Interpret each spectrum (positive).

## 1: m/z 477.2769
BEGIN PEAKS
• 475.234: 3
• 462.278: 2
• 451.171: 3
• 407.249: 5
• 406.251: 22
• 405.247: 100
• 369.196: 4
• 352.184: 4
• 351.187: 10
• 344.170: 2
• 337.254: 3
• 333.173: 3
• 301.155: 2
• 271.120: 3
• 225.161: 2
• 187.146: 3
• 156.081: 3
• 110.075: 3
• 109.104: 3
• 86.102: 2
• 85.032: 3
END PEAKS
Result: Ranked ion formulas (unconfirmed): C29H37N2O4+ (score 0.15, explains 76%). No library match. Retention time: 268 s.

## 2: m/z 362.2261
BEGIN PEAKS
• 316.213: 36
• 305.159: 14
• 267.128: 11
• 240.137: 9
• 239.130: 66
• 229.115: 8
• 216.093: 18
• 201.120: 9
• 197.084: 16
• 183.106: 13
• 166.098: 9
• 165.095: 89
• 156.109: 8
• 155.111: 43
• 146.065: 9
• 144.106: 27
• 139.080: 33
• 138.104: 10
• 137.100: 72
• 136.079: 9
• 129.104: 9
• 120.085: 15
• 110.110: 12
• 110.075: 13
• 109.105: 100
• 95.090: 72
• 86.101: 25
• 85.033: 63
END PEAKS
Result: No formula scored well. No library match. Retention time: 187 s.

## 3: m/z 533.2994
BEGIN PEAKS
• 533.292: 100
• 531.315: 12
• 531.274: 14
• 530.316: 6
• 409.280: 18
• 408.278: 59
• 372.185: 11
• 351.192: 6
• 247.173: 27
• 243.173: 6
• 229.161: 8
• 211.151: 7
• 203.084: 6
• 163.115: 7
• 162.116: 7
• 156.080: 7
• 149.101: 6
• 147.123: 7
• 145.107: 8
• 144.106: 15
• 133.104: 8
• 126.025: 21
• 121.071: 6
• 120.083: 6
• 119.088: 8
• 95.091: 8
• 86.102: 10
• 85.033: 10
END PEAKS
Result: No formula scored well. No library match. Retention time: 276 s.

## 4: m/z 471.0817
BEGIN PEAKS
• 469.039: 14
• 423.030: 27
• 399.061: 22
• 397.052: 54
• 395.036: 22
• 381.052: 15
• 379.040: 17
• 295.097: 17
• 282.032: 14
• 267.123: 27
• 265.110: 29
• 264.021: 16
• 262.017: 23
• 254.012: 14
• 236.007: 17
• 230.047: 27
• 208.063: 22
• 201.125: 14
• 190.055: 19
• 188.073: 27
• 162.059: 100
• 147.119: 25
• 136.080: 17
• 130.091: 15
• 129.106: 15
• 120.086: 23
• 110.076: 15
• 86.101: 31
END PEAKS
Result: No formula scored well. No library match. Retention time: 175 s.

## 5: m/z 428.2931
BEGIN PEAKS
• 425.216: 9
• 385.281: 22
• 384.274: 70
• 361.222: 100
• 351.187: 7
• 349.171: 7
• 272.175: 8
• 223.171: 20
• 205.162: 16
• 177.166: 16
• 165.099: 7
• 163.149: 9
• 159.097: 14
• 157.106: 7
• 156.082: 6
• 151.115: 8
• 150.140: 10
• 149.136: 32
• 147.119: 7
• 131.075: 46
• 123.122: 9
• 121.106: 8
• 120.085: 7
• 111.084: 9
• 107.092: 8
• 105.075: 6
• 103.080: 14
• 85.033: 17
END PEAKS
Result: No formula scored well. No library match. Retention time: 261 s.

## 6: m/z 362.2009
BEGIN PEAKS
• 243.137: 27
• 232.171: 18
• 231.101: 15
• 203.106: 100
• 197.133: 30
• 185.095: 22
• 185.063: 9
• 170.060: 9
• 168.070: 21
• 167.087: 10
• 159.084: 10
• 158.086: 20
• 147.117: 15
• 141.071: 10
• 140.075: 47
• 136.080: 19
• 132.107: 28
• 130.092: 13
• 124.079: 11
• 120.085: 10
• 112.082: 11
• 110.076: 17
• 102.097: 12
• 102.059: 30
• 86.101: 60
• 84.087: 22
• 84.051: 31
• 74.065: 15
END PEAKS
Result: No formula scored well. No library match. Retention time: 165 s.

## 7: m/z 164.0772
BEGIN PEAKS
• 164.075: 63 C6H14NO2S+ (precursor)
• 162.059: 100
• 147.046: 6
• 146.063: 39
• 145.053: 6
• 144.049: 23
• 136.080: 9 C5H14NOS+ (CO lost)
• 134.063: 10 C5H12NOS+ (CH2O lost)
• 133.056: 5
• 129.064: 9
• 128.055: 9 C6H10NS+ (2 H2O lost)
• 122.064: 51 C4H12NOS+ (C2H2O lost)
• 120.052: 7
• 119.072: 6
• 119.053: 15 C5H11OS+ (CH3NO lost)
• 118.069: 38 C5H12NS+ (CH2O2 lost)
• 117.061: 23
• 116.054: 64 C5H10NS+ (CH4O2 lost)
• 105.051: 18
• 104.054: 29 C4H10NS+ (C2H4O2 lost)
• 103.059: 10 C5H11S+ (CH3NO2 lost)
• 94.070: 31
• 91.059: 31 C4H11S+ (C2H3NO2 lost)
• 90.049: 6
• 89.041: 14 C4H9S+ (C2H5NO2 lost)
END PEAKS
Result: The ion is C6H14NO2S+. Retention time: 201 s.

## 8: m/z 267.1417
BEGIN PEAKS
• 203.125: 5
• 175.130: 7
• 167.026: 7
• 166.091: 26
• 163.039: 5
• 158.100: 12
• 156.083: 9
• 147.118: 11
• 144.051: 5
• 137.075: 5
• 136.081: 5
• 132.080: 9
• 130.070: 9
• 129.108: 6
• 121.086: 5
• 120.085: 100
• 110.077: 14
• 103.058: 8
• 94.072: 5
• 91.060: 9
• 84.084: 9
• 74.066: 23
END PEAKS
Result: Ion formula probably C18H19O2+. The call may need more than this one scan. Much of the strong signal is not assigned to this ion. Retention time: 149 s.

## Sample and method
Sample origin: Mus musculus
Mass spectrometer: impact
This injection: method: LC-MS C18 positive ESI, maXis Impact; material: feces; time: day 7 post-infection; latitude and longitude as deposited: 32.84 N, 117.26 W; treatment: Trypanosoma cruzi infection (CL+Luc); health: Chagas disease (infected); extract: 50% methanol; infection phase: post
Tags: Chagas, fecal, Trypanosoma cruzi
